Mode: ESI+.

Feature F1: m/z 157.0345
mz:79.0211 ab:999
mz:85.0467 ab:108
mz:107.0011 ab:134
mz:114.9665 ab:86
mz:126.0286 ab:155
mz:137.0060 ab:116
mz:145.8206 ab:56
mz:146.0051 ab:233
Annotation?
Tentative composition C4H13O2S2+. Elutes at 3.4 min.
Peak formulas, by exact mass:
79.0211 = C2H7OS+ loss of C2H6OS

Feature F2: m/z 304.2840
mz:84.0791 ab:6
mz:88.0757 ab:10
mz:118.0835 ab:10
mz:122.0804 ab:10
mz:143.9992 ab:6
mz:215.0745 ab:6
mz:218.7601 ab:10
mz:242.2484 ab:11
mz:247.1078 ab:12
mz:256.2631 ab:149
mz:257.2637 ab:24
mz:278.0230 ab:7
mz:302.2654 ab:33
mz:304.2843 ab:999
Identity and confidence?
Tentative composition C17H38NO3+. A better scan would help confirm this. Elutes at 3.4 min.
Peak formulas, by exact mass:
88.0757 = C4H10NO+
122.0804 = C4H12NO3+ loss of C13H26
256.2631 = C16H34NO+ loss of CH4O2
304.2843 = C17H38NO3+ precursor

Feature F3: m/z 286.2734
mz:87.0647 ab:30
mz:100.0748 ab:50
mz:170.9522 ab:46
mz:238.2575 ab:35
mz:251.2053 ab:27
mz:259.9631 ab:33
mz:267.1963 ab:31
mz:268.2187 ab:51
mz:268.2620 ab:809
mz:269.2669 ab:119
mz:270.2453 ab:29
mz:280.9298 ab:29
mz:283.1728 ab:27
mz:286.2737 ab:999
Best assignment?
Likely formula C17H35NO2 ([M+H]+, ion C17H36NO2+). A better scan would help confirm this. Elutes at 3.4 min.
Peak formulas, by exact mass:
100.0748 = C5H10NO+ loss of C12H26O
268.2620 = C17H34NO+ loss of H2O
286.2737 = C17H36NO2+ precursor

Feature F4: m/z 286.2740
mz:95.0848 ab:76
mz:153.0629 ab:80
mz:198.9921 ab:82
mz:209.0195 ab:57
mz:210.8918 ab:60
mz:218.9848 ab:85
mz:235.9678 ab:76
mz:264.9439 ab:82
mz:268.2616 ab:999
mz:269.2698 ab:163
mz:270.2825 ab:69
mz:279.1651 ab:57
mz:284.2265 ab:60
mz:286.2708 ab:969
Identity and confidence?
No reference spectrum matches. Formula candidates: C17H36NO2+ 0.73. If right, neutral C17H35NO2, [M+H]+. If C17H36NO2+: peaks explained: 268.2616 C17H34NO+, 95.0848 C7H11+. Mass differences fit H2O to 268.2616. Elutes at 3.5 min.

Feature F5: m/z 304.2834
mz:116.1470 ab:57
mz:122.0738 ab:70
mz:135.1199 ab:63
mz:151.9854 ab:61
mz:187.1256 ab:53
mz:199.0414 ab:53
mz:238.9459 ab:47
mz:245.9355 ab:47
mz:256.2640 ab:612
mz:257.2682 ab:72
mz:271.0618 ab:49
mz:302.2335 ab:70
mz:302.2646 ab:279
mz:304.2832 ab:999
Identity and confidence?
Tentative composition C17H38NO3+. A better scan would help confirm this. Elutes at 3.5 min.

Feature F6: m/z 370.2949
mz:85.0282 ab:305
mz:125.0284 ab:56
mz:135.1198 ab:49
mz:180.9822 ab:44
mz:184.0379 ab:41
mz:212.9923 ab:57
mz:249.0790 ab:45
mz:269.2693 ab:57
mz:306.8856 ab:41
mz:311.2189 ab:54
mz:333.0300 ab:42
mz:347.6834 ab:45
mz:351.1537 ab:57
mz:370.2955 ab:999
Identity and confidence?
Composition C21H40NO4+; not identified further. Elutes at 3.6 min.

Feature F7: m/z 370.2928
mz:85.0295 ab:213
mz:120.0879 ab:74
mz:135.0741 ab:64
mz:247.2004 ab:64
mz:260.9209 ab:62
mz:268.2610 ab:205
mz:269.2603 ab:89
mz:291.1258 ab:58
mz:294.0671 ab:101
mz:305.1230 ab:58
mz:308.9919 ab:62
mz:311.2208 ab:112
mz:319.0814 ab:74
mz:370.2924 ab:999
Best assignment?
Tentative composition C21H40NO4+. A better scan would help confirm this. Elutes at 3.6 min.

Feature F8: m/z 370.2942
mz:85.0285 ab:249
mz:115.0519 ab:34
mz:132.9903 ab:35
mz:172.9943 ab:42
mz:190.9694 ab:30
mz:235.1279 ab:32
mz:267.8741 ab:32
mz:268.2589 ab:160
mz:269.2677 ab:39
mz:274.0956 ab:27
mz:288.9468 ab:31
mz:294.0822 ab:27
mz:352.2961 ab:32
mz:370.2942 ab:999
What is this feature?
Tentative composition C21H40NO4+. Elutes at 3.6 min.

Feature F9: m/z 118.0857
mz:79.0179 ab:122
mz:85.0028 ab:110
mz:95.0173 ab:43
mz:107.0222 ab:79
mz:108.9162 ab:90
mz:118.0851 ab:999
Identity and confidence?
Tentative composition C5H12NO2+. Elutes at 3.6 min.

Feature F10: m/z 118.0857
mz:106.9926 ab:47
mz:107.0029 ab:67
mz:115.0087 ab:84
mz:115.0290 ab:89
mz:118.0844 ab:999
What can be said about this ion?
Tentative composition C5H12NO2+. Elutes at 3.7 min.

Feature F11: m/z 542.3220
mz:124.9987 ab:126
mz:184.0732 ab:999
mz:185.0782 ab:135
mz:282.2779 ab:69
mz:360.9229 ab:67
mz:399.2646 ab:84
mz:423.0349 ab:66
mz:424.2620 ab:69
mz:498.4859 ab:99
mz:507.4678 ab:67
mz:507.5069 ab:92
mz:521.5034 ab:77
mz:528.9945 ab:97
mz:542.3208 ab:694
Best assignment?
Likely the lipid LPC 20:5 (C28H48NO7P, [M+H]+). Elutes at 3.7 min.
Peak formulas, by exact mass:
124.9987 = C2H6O4P+
184.0732 = C5H15NO4P+
282.2779 = C18H36NO+
399.2646 = C22H40O4P+ loss of C6H9NO3
542.3208 = C28H49NO7P+ precursor

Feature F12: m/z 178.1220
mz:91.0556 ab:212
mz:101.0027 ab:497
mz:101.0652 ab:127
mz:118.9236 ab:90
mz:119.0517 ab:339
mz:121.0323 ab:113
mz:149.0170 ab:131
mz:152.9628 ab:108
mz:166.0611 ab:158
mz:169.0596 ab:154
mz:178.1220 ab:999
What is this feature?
Composition C11H16NO+; not identified further. A better scan would help confirm this. Some main peaks are unassigned, so the spectrum may be mixed. Elutes at 3.8 min.

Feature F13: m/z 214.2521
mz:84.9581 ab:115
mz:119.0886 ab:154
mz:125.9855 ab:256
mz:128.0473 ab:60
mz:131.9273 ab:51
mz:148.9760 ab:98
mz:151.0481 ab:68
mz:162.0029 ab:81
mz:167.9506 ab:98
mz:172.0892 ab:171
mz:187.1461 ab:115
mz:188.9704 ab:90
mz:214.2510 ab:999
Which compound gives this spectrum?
Tentative composition C14H32N+. Elutes at 3.8 min.

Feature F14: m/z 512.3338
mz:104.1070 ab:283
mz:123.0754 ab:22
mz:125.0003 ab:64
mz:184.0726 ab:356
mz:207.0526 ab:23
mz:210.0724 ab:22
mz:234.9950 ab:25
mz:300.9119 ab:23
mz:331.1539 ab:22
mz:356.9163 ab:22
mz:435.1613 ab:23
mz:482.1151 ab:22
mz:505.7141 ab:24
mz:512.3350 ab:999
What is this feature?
Likely formula C24H50NO8P ([M+H]+, ion C24H51NO8P+). Likely class: Glycerophospholipids. Elutes at 3.8 min.
Peak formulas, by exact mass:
104.1070 = C5H14NO+
125.0003 = C2H6O4P+
184.0726 = C5H15NO4P+
512.3350 = C24H51NO8P+ precursor

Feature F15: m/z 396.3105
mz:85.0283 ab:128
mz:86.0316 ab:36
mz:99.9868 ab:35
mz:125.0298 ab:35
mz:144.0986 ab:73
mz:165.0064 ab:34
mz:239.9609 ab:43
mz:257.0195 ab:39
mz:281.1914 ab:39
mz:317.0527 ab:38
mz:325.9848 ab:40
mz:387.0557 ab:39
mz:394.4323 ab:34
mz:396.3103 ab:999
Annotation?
Tentative composition C23H42NO4+. Elutes at 3.8 min.

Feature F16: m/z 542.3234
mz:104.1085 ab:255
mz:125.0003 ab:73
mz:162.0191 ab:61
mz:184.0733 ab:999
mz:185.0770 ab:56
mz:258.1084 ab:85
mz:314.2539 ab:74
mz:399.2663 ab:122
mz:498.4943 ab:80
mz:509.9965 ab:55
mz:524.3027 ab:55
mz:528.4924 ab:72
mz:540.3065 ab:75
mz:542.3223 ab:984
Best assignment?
Tentatively the lipid LPC 20:5 (C28H48NO7P, [M+H]+). Elutes at 3.8 min.
Peak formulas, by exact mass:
125.0003 = C2H6O4P+
184.0733 = C5H15NO4P+
258.1084 = C8H21NO6P+
542.3223 = C28H49NO7P+ precursor

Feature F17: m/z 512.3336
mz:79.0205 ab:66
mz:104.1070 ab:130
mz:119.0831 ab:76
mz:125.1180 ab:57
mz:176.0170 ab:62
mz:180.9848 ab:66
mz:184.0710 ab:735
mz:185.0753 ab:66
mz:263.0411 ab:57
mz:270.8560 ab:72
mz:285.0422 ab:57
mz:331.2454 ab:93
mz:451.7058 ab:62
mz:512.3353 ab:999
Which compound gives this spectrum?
Tentative composition C24H51NO8P+. Elutes at 3.8 min.

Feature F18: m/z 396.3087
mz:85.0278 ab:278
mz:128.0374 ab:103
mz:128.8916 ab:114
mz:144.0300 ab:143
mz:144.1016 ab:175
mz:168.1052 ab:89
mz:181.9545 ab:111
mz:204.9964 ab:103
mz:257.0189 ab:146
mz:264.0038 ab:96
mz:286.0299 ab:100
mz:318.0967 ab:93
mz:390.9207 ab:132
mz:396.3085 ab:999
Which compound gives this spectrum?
Tentative composition C23H42NO4+. A better scan would help confirm this. Elutes at 3.9 min.

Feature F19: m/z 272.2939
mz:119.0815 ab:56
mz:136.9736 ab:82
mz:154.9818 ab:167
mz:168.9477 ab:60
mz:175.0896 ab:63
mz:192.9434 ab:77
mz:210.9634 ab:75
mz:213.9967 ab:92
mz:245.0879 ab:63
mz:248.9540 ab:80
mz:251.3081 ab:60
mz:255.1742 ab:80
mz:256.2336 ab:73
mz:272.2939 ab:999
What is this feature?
Tentative composition C17H38NO+. May be an in-source fragment. Elutes at 3.9 min.

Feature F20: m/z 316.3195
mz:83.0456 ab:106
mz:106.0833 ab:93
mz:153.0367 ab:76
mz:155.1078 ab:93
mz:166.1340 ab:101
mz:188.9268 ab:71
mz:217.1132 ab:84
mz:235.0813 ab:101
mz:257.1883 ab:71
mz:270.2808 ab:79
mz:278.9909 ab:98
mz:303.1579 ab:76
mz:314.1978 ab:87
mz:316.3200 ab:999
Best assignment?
Tentative composition C19H42NO2+. A better scan would help confirm this. Elutes at 3.9 min.

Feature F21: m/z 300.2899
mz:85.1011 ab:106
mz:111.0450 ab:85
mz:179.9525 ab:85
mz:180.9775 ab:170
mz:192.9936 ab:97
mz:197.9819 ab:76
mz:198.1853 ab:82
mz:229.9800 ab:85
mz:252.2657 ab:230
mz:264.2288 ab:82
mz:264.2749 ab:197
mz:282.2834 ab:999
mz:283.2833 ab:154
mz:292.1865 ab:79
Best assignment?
Composition C18H38NO2+; not identified further. Elutes at 3.9 min.

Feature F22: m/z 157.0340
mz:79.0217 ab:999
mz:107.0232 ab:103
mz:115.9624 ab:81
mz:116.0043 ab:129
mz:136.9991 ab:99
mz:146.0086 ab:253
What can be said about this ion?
Tentative composition C4H13O2S2+. A better scan would help confirm this. Elutes at 3.9 min.
Peak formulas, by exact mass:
79.0217 = C2H7OS+ loss of C2H6OS

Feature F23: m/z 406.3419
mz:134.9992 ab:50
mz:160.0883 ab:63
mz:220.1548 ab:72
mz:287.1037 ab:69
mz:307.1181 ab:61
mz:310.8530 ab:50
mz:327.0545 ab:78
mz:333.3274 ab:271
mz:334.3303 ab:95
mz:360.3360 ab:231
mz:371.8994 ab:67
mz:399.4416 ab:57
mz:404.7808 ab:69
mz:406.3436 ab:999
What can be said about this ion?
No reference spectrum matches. Formula: undetermined. Mass differences fit CH2O2 to 360.3360. Elutes at 3.9 min.

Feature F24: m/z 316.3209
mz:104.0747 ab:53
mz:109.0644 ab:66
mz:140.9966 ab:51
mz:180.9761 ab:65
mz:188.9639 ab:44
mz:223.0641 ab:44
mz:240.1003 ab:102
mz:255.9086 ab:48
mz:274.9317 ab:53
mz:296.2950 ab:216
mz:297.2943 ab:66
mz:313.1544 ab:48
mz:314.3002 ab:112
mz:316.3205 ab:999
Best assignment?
Tentative composition C19H42NO2+. Elutes at 4.0 min.

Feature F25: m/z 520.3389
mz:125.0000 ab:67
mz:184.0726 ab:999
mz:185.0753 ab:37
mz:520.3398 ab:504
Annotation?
Likely the lipid LPC 18:2 (C26H50NO7P, [M+H]+). Elutes at 4.0 min.
Peak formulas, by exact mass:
125.0000 = C2H6O4P+
184.0726 = C5H15NO4P+
520.3398 = C26H51NO7P+ precursor

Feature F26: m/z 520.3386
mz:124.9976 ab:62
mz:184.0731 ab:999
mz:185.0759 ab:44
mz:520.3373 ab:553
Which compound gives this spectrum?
Likely formula C26H50NO7P ([M+H]+, ion C26H51NO7P+). A better scan would help confirm this. Elutes at 4.1 min.
Peak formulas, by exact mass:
184.0731 = C5H15NO4P+
520.3373 = C26H51NO7P+ precursor

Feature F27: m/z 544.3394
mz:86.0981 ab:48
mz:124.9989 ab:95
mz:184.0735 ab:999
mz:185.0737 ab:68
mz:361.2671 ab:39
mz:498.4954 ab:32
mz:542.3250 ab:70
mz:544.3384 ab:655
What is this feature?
Likely formula C28H50NO7P ([M+H]+, ion C28H51NO7P+). A better scan would help confirm this. Elutes at 4.1 min.
Peak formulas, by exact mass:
124.9989 = C2H6O4P+
184.0735 = C5H15NO4P+
544.3384 = C28H51NO7P+ precursor

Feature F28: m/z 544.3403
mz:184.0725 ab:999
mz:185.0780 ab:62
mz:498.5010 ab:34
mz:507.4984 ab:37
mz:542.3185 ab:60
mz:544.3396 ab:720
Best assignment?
Tentatively the lipid LPC 20:4 (C28H50NO7P, [M+H]+). A better scan would help confirm this. Elutes at 4.1 min.
Peak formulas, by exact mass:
184.0725 = C5H15NO4P+
544.3396 = C28H51NO7P+ precursor

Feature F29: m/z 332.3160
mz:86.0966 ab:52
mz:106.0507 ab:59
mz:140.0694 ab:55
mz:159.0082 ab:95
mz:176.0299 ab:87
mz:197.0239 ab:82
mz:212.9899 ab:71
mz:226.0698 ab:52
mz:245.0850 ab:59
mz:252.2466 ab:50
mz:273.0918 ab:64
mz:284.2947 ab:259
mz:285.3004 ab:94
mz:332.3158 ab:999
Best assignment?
Tentative composition C19H42NO3+. Elutes at 4.1 min.

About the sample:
Organism or sample type: Mus musculus
MS platform: maXis
Study: CalTech murine model autism study
Accession: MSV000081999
